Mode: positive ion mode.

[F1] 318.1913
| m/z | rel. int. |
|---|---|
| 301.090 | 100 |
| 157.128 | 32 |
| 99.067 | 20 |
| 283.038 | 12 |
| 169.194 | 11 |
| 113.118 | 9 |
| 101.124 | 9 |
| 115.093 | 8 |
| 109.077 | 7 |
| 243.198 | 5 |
Composition C15H28NO6+; not identified further. A better scan would help confirm this. Much of the strong signal is not assigned to this ion. Elutes at 8.6 min.

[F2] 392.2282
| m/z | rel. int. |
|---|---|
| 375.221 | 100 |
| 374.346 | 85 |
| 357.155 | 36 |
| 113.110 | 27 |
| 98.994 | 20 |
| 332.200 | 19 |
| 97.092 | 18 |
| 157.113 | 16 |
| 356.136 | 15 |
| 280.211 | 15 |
Best ion formula, uncertain: C18H34NO8+. A better scan would help confirm this. Elutes at 8.6 min.

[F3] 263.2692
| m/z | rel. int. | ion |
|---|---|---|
| 132.138 | 100 | C7H18NO+ loss of C7H17NO |
| 104.992 | 13 |  |
| 245.227 | 13 |  |
| 245.154 | 8 |  |
| 109.101 | 6 | C8H13+ loss of C6H22N2O2 |
| 95.085 | 5 | C7H11+ loss of C7H24N2O2 |
| 123.117 | 5 | C9H15+ loss of C5H20N2O2 |
| 217.159 | 5 |  |
| 123.081 | 4 |  |
| 245.117 | 4 |  |
Best ion formula, uncertain: C14H35N2O2+. (p = 0.74). Elutes at 8.7 min.

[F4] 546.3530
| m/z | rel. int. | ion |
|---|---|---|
| 487.280 | 100 | C23H45NaO7P+ loss of C3H9N |
| 146.982 | 63 | C2H5NaO4P+ |
| 341.306 | 37 | C21H41O3+ |
| 546.354 | 34 | C26H54NNaO7P+ precursor |
| 363.288 | 3 |  |
Likely the lipid LPC 18:0 (C26H54NO7P, [M+Na]+). (p = 0.74). Elutes at 8.8 min.

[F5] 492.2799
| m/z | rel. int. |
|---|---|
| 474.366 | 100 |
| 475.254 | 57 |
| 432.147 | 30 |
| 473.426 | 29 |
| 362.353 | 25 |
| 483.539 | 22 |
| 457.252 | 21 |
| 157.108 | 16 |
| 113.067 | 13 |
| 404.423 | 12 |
Losses from the precursor: NH3 to 475.254. Fragments with one fitting formula: 157.108 C6H13N4O+. Elutes at 8.9 min.

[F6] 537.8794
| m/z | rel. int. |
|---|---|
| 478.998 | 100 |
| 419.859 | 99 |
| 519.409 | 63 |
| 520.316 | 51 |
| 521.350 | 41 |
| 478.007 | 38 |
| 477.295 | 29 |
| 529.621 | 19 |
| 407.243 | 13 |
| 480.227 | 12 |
Reads as inorganic or metal-containing ion. A better scan would help confirm this. (p = 0.78). Elutes at 9.0 min.

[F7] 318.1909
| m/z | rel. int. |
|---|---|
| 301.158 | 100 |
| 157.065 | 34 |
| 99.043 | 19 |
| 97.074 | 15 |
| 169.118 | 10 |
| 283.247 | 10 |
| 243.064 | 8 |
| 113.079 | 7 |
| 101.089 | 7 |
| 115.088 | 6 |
Composition C15H28NO6+; not identified further. A better scan would help confirm this. Elutes at 9.0 min.

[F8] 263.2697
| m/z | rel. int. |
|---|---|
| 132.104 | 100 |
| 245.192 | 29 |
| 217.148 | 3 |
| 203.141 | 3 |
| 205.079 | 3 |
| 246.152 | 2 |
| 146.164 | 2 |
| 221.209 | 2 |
Best ion formula, uncertain: C14H35N2O2+. A better scan would help confirm this. Much of the strong signal is not assigned to this ion. Elutes at 9.1 min.

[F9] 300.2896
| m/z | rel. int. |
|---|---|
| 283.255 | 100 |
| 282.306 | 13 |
Composition C18H38NO2+; not identified further. Much of the strong signal is not assigned to this ion. Elutes at 9.1 min.

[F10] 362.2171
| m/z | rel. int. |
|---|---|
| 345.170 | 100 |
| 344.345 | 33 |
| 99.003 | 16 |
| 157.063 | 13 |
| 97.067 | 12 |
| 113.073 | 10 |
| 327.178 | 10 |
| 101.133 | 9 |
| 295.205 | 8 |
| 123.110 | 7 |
Composition C17H32NO7+; not identified further. A better scan would help confirm this. Elutes at 9.1 min.

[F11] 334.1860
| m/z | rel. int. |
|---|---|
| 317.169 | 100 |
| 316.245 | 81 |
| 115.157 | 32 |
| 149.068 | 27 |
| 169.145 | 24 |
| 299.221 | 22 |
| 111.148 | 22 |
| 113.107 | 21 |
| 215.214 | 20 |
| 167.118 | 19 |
Fragments with one fitting formula: 169.145 C8H17N4+, 167.118 C9H15N2O+, 113.107 C6H13N2+. Elutes at 9.1 min.

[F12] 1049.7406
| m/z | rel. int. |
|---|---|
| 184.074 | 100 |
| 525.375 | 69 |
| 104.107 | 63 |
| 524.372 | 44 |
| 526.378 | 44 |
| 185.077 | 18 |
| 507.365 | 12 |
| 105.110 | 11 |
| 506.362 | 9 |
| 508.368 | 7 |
Composition C52H109N2O14P2+; not identified further. What was isolated is the M+2 isotope of that ion. (p = 0.91). Elutes at 9.2 min.

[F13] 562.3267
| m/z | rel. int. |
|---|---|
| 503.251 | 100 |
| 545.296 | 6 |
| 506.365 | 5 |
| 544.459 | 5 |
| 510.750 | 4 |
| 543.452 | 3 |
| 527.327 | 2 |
Composition C26H54KNO7P+; not identified further. A better scan would help confirm this. Elutes at 9.3 min.

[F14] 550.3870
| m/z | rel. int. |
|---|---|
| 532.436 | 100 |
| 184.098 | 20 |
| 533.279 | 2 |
Composition C28H57NO7P+; not identified further. A better scan would help confirm this. Much of the strong signal is not assigned to this ion. Elutes at 9.4 min.

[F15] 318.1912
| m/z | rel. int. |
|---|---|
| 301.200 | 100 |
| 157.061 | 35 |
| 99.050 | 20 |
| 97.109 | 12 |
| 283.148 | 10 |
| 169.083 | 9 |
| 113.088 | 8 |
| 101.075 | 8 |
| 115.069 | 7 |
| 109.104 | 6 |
Composition C15H28NO6+; not identified further. A better scan would help confirm this. Much of the strong signal is not assigned to this ion. Elutes at 9.4 min.

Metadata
Species: Homo sapiens
Instrument: LTQ Velos ETD
Study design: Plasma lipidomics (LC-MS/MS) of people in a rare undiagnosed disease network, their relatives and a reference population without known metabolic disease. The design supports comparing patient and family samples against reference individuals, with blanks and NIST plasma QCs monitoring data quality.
Material: blood plasma
Method: LC-MS/MS lipidomics positive mode
Clinical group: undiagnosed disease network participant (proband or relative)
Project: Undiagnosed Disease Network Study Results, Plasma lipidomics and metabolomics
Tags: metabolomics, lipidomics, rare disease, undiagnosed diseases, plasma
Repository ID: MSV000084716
